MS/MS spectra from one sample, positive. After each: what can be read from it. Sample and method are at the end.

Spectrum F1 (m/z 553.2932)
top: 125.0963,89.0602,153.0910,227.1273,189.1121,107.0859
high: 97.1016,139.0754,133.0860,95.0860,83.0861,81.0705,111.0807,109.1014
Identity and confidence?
By mass alone: 125.0963 C8H13O+, 111.0807 C7H11O+, 109.1014 C8H13+, 107.0859 C8H11+, 97.1016 C7H13+, 95.0860 C7H11+, 89.0602 C4H9O2+, 83.0861 C6H11+, 81.0705 C6H9+. Possible markers: 89.0602 (polyethylene glycol unit). No formula scored well. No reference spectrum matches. Retention 4.8 min.

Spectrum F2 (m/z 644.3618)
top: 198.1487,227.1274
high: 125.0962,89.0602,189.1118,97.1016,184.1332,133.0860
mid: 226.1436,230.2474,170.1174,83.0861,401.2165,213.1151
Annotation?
Tentative composition C32H54NO12+. This ion alone may not settle the call. Confidence 0.52. Retention 4.8 min.
Assigned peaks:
  83.0861 C6H11+
  89.0602 C4H9O2+
  97.1016 C7H13+
  125.0962 C8H13O+
  170.1174 C9H16NO2+
  184.1332 C10H18NO2+
  189.1118 C9H17O4+
  198.1487 C11H20NO2+
  213.1151 C14H15NO+•
  226.1436 C12H20NO3+
  227.1274 C12H19O4+
  230.2474 C14H32NO+
  401.2165 C20H33O8+

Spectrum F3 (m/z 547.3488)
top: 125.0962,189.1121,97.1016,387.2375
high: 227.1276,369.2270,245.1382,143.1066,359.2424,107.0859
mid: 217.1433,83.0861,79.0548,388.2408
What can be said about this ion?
Likely formula C28H50O10 ([M+H]+, ion C28H51O10+). Confidence 0.85. Retention 4.7 min.
Assigned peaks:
  79.0548 C6H7+
  83.0861 C6H11+
  97.1016 C7H13+
  107.0859 C8H11+
  125.0962 C8H13O+
  143.1066 C8H15O2+
  189.1121 C9H17O4+
  217.1433 C11H21O4+
  227.1276 C12H19O4+
  245.1382 C12H21O5+
  359.2424 C19H35O6+
  369.2270 C20H33O6+
  387.2375 C20H35O7+

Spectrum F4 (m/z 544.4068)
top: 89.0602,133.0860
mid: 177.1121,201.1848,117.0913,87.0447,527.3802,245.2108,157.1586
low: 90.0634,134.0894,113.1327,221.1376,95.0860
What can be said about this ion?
Tentatively CCCCCCCCOCCOCCOCCOCCOCCOCCOCCOCCOCCO (C26H54O10, [M+NH4]+). Class: Organooxygen compounds. Confidence 0.64. Retention 4.8 min.
Possible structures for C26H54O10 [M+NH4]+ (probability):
  CCCCCCCCOCCOCCOCCOCCOCCOCCOCCOCCOCCO, p=0.64
  CCCCC(CC)COCCOCCOCCOCCOCCOCCOCCOCCOCCO, p=0.04
  none of these, p=0.32
Assigned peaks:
  87.0447 C4H7O2+
  89.0602 C4H9O2+
  117.0913 C6H13O2+
  157.1586 C10H21O+
  177.1121 C8H17O4+
  201.1848 C12H25O2+
  245.2108 C14H29O3+
  527.3802 C26H55O10+ (NH3 lost)

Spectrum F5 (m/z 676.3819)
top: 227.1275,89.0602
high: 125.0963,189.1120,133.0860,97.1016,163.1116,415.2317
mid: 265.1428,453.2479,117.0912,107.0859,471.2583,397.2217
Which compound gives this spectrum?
By mass alone: 117.0912 C6H13O2+, 107.0859 C8H11+, 97.1016 C7H13+, 89.0602 C4H9O2+. Possible markers: 89.0602 (polyethylene glycol unit). No formula scored well. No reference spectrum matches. Retention 4.8 min.

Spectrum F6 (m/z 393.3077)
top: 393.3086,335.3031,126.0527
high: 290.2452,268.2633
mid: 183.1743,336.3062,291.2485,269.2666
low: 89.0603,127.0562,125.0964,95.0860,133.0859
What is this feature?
[M+Na]+ of C21H42N2O3; probably Myristamidopropyl betaine, CCCCCCCCCCCCCC(=O)NCCC[N+](C)(C)CC(=O)[O-] or a near isomer. Confidence 0.71. Retention 4.8 min.
Possible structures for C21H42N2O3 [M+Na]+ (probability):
  Myristamidopropyl betaine, CCCCCCCCCCCCCC(=O)NCCC[N+](C)(C)CC(=O)[O-], p=0.71
  none of these, p=0.29
Assigned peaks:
  125.0964 C8H13O+
  126.0527 C4H9NNaO2+
  183.1743 C12H23O+
  268.2633 C17H34NO+
  290.2452 C17H33NNaO+
  335.3031 C19H40N2NaO+ (C2H2O2 lost)
  393.3086 precursor

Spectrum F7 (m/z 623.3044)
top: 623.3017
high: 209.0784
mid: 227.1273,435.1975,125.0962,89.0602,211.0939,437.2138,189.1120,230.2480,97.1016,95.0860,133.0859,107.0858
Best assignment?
Tentative composition C30H48NaO12+. Confidence 0.58. Retention 4.8 min.
Assigned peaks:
  89.0602 C4H9O2+
  95.0860 C7H11+
  97.1016 C7H13+
  107.0858 C8H11+
  125.0962 C8H13O+
  189.1120 C9H17O4+
  209.0784 C9H14NaO4+
  211.0939 C9H16NaO4+
  227.1273 C12H19O4+
  435.1975 C21H32NaO8+
  437.2138 C21H34NaO8+
  623.3017 precursor

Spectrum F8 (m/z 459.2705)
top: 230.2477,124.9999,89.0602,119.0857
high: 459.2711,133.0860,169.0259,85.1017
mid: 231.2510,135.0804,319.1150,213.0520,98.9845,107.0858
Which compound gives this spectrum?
Tentative composition C20H44O9P+. Confidence 0.79. Retention 4.8 min.
Assigned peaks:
  85.1017 C6H13+
  89.0602 C4H9O2+
  98.9845 H4O4P+
  107.0858 C8H11+
  119.0857 C9H11+
  124.9999 C2H6O4P+
  135.0804 C9H11O+
  169.0259 C4H10O5P+
  213.0520 C6H14O6P+
  319.1150 C10H24O9P+
  459.2711 precursor

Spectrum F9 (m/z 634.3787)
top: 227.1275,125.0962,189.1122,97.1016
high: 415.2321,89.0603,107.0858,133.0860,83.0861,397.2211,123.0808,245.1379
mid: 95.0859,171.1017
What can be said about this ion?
Likely formula C31H52O12 ([M+NH4]+, ion C31H56NO12+). A better scan would help confirm this. Confidence 0.82. Retention 4.8 min.
Assigned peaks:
  83.0861 C6H11+
  89.0603 C4H9O2+
  95.0859 C7H11+
  97.1016 C7H13+
  107.0858 C8H11+
  123.0808 C8H11O+
  125.0962 C8H13O+
  171.1017 C9H15O3+
  189.1122 C9H17O4+
  227.1275 C12H19O4+
  245.1379 C12H21O5+
  397.2211 C21H33O7+
  415.2321 C21H35O8+

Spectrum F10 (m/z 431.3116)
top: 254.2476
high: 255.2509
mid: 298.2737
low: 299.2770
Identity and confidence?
Likely formula C22H42N2O6 ([M+H]+, ion C22H43N2O6+). A better scan would help confirm this. Confidence 0.88. Retention 4.7 min.
Possible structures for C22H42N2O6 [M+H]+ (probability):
  CCCCCCCCCCCCCC(=O)N(CCO)CCN(CC(=O)O)CC(=O)O, p=0.37
  none of these, p=0.63
Assigned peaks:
  254.2476 C16H32NO+
  298.2737 C18H36NO2+

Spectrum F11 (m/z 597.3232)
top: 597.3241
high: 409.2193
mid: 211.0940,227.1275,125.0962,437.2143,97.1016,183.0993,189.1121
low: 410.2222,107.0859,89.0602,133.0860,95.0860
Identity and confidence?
Tentative composition C29H50NaO11+. Retention 4.8 min.
Assigned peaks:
  89.0602 C4H9O2+
  95.0860 C7H11+
  97.1016 C7H13+
  107.0859 C8H11+
  125.0962 C8H13O+
  183.0993 C8H16NaO3+
  189.1121 C9H17O4+
  211.0940 C9H16NaO4+
  227.1275 C12H19O4+
  409.2193 C20H34NaO7+
  437.2143 C21H34NaO8+
  597.3241 precursor

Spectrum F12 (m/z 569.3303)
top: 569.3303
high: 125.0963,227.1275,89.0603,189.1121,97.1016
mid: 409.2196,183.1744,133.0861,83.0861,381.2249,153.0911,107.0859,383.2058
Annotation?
Tentative composition C28H50NaO10+. Retention 4.7 min.
Assigned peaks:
  83.0861 C6H11+
  89.0603 C4H9O2+
  97.1016 C7H13+
  107.0859 C8H11+
  125.0963 C8H13O+
  153.0911 C9H13O2+
  183.1744 C12H23O+
  189.1121 C9H17O4+
  227.1275 C12H19O4+
  381.2249 C19H34NaO6+
  409.2196 C20H34NaO7+
  569.3303 precursor

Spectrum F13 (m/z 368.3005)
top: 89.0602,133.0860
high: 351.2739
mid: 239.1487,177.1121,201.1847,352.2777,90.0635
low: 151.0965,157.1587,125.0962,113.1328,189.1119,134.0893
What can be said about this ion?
Tentatively 3,6,9,12,15-Pentaoxatricosan-1-ol, CCCCCCCCOCCOCCOCCOCCOCCO or a related isomer (C18H38O6, [M+NH4]+). Confidence 0.50. Retention 4.8 min.
Possible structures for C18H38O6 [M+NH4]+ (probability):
  3,6,9,12,15-Pentaoxatricosan-1-ol, CCCCCCCCOCCOCCOCCOCCOCCO, p=0.36
  none of these, p=0.64
Assigned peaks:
  89.0602 C4H9O2+
  113.1328 C8H17+
  125.0962 C8H13O+
  151.0965 C6H15O4+
  157.1587 C10H21O+
  177.1121 C8H17O4+
  201.1847 C12H25O2+
  239.1487 C10H23O6+
  351.2739 C18H39O6+ (NH3 lost)

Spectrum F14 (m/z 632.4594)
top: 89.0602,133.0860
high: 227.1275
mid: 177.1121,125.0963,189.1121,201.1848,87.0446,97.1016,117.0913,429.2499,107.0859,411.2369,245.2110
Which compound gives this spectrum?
Tentatively CCCCCCCCOCCOCCOCCOCCOCCOCCOCCOCCOCCOCCOCCO or a related isomer (C30H62O12, [M+NH4]+). Confidence 0.51. Retention 4.8 min.
Possible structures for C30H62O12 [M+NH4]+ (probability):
  CCCCCCCCOCCOCCOCCOCCOCCOCCOCCOCCOCCOCCOCCO, p=0.37
  none of these, p=0.63
Assigned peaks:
  87.0446 C4H7O2+
  89.0602 C4H9O2+
  97.1016 C7H13+
  107.0859 C8H11+
  117.0913 C6H13O2+
  125.0963 C8H13O+
  177.1121 C8H17O4+
  189.1121 C9H17O4+
  201.1848 C12H25O2+
  227.1275 C12H19O4+
  245.2110 C14H29O3+

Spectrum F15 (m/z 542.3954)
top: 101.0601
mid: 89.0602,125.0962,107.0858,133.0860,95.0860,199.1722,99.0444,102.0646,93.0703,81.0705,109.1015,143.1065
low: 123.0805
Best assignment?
By mass alone: 109.1015 C8H13+, 107.0858 C8H11+, 101.0601 C5H9O2+, 99.0444 C5H7O2+, 95.0860 C7H11+, 93.0703 C7H9+, 89.0602 C4H9O2+, 81.0705 C6H9+. Tentative formulas, best first: C32H52N3O4+ (87% of fragment height). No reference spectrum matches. Retention 4.7 min.

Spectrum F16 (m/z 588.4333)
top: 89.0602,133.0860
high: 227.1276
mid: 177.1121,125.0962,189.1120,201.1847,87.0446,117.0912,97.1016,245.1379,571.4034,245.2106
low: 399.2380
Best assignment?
Tentatively CCCCCCCCOCCOCCOCCOCCOCCOCCOCCOCCOCCOCCO or a related isomer (C28H58O11, [M+NH4]+). A better scan would help confirm this. Confidence 0.51. Retention 4.8 min.
Possible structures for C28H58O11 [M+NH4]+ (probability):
  CCCCCCCCOCCOCCOCCOCCOCCOCCOCCOCCOCCOCCO, p=0.39
  none of these, p=0.61
Assigned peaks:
  87.0446 C4H7O2+
  89.0602 C4H9O2+
  97.1016 C7H13+
  117.0912 C6H13O2+
  125.0962 C8H13O+
  177.1121 C8H17O4+
  189.1120 C9H17O4+
  201.1847 C12H25O2+
  227.1276 C12H19O4+
  245.1379 C12H21O5+
  245.2106 C14H29O3+
  571.4034 C28H59O11+ (NH3 lost)

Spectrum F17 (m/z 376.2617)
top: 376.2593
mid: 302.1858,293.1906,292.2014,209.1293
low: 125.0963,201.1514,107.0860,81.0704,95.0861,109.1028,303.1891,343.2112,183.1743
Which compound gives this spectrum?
Likely formula C21H33N3O3 ([M+H]+, ion C21H34N3O3+). A better scan would help confirm this. Confidence 0.77. Retention 4.7 min.
Possible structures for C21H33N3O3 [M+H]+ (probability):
  CC(C)(C)C(=O)Nc1cc(NC(=O)C(C)(C)C)cc(NC(=O)C(C)(C)C)c1, p=0.31
  none of these, p=0.69
Assigned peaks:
  81.0704 C6H9+
  95.0861 C7H11+
  107.0860 C8H11+
  125.0963 C8H13O+
  183.1743 C12H23O+
  201.1514 C14H19N+•
  209.1293 C11H17N2O2+
  292.2014 C16H26N3O2+ (C5H8O lost)
  302.1858 C17H24N3O2+ (C4H10O lost)
  376.2593 precursor

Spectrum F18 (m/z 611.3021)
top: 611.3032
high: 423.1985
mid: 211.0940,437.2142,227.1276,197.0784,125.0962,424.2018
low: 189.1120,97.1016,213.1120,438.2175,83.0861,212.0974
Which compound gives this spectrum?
Tentative composition C29H48NaO12+. Retention 4.8 min.
Assigned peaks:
  83.0861 C6H11+
  97.1016 C7H13+
  125.0962 C8H13O+
  189.1120 C9H17O4+
  197.0784 C8H14NaO4+
  211.0940 C9H16NaO4+
  213.1120 C11H17O4+
  227.1276 C12H19O4+
  423.1985 C20H32NaO8+
  437.2142 C21H34NaO8+
  611.3032 precursor

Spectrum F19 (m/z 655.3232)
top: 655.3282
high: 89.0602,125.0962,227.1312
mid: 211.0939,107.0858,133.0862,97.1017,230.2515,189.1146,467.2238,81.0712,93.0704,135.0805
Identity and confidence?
By mass alone: 107.0858 C8H11+, 97.1017 C7H13+, 93.0704 C7H9+, 89.0602 C4H9O2+. Possible markers: 89.0602 (polyethylene glycol unit). No formula scored well. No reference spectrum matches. Retention 4.7 min.

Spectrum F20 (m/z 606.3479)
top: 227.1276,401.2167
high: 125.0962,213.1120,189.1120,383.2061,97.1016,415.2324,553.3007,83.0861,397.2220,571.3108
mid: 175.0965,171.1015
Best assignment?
Tentative composition C29H52NO12+. Retention 4.8 min.
Assigned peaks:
  83.0861 C6H11+
  97.1016 C7H13+
  125.0962 C8H13O+
  171.1015 C9H15O3+
  175.0965 C8H15O4+
  189.1120 C9H17O4+
  213.1120 C11H17O4+
  227.1276 C12H19O4+
  383.2061 C20H31O7+
  397.2220 C21H33O7+
  401.2167 C20H33O8+
  415.2324 C21H35O8+
  553.3007 C29H45O10+ (2 H2O + NH3 lost)
  571.3108 C29H47O11+ (H2O + NH3 lost)

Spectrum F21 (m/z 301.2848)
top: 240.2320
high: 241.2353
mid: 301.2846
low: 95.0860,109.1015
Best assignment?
[M+H]+ of C17H36N2O2; probably lauramidopropyl dimethylamine oxide, CCCCCCCCCCCC(=O)NCCC[N+](C)(C)[O-] or a near isomer. Confidence 0.76. Retention 4.8 min.
Possible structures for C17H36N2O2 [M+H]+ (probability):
  lauramidopropyl dimethylamine oxide, CCCCCCCCCCCC(=O)NCCC[N+](C)(C)[O-], p=0.76
  none of these, p=0.24
Assigned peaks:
  95.0860 C7H11+
  240.2320 C15H30NO+ (C2H7NO lost)
  301.2846 precursor

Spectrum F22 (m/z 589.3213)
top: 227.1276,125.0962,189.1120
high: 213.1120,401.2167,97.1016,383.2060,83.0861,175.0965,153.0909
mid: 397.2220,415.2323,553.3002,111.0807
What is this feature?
Tentative composition C29H49O12+. Retention 4.8 min.
Assigned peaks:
  83.0861 C6H11+
  97.1016 C7H13+
  111.0807 C7H11O+
  125.0962 C8H13O+
  153.0909 C9H13O2+
  175.0965 C8H15O4+
  189.1120 C9H17O4+
  213.1120 C11H17O4+
  227.1276 C12H19O4+
  383.2060 C20H31O7+
  397.2220 C21H33O7+
  401.2167 C20H33O8+
  415.2323 C21H35O8+
  553.3002 C29H45O10+ (2 H2O lost)

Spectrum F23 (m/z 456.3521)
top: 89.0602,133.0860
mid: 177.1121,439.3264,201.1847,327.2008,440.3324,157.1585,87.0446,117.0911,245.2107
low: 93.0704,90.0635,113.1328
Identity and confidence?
Tentatively CCCCCCCCOCCOCCOCCOCCOCCOCCOCCO (C22H46O8, [M+NH4]+). Class: Organooxygen compounds. Confidence 0.50. Retention 4.9 min.
Possible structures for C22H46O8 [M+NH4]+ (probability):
  CCCCCCCCOCCOCCOCCOCCOCCOCCOCCO, p=0.50
  CCCCC(CC)COCCOCCOCCOCCOCCOCCOCCO, p=0.07
  none of these, p=0.43
Assigned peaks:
  87.0446 C4H7O2+
  89.0602 C4H9O2+
  93.0704 C7H9+
  117.0911 C6H13O2+
  157.1585 C10H21O+
  177.1121 C8H17O4+
  201.1847 C12H25O2+
  245.2107 C14H29O3+
  327.2008 C14H31O8+
  439.3264 C22H47O8+ (NH3 lost)

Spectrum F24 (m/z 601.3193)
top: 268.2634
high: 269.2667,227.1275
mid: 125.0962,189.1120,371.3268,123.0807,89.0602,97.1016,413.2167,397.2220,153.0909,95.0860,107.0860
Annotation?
Tentative composition C30H49O12+. A better scan would help confirm this. Much of the strong signal is not assigned to this ion. Retention 4.8 min.

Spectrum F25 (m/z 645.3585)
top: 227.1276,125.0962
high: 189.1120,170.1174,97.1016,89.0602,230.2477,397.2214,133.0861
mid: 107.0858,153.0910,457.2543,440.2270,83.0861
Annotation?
By mass alone: 107.0858 C8H11+, 97.1016 C7H13+, 89.0602 C4H9O2+, 83.0861 C6H11+. Possible markers: 89.0602 (polyethylene glycol unit). Tentative formulas, best first: C31H53N2O12+ (96% of fragment height). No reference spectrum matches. Retention 4.8 min.

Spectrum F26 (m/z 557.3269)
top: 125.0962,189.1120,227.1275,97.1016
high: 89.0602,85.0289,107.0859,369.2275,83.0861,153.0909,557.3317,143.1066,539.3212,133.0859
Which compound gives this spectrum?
By mass alone: 107.0859 C8H11+, 97.1016 C7H13+, 89.0602 C4H9O2+, 85.0289 C4H5O2+, 83.0861 C6H11+. Possible markers: 89.0602 (polyethylene glycol unit). No formula scored well. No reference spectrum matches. Retention 4.8 min.

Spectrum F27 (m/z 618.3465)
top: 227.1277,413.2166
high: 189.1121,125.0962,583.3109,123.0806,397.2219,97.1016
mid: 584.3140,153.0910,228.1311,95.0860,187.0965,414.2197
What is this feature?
Neutral losses: H2O + NH3 to 583.3109. By mass alone: 123.0806 C8H11O+, 97.1016 C7H13+, 95.0860 C7H11+. No formula scored well. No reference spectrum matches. Retention 4.8 min.

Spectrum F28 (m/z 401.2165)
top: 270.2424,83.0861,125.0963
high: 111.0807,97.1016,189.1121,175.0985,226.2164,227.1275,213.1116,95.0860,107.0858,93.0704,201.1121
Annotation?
The ion is C20H33O8+. A better scan would help confirm this. Confidence 0.96. Retention 4.8 min.
Assigned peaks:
  83.0861 C6H11+
  93.0704 C7H9+
  95.0860 C7H11+
  97.1016 C7H13+
  107.0858 C8H11+
  111.0807 C7H11O+
  125.0963 C8H13O+
  189.1121 C9H17O4+
  201.1121 C10H17O4+
  213.1116 C11H17O4+
  227.1275 C12H19O4+

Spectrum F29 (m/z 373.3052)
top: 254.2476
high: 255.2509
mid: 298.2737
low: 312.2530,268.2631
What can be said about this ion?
Tentatively CCCCCCCCCCCCCC(=O)NCCN(CCO)CC(=O)O or a related isomer (C20H40N2O4, [M+H]+). Confidence 0.62. Retention 4.8 min.
Possible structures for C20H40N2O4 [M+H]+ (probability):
  CCCCCCCCCCCCCC(=O)NCCN(CCO)CC(=O)O, p=0.62
  none of these, p=0.38
Assigned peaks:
  254.2476 C16H32NO+
  298.2737 C18H36NO2+ (C2H5NO2 lost)
  312.2530 C18H34NO3+ (C2H7NO lost)

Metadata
Listed for the study as a whole: Homo sapiens, environmental samples
MS platform: Orbitrap (Q-Exactive)
Study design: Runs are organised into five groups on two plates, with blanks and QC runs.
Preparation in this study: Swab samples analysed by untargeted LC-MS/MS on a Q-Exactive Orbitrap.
Sample metadata: material: swab
MassIVE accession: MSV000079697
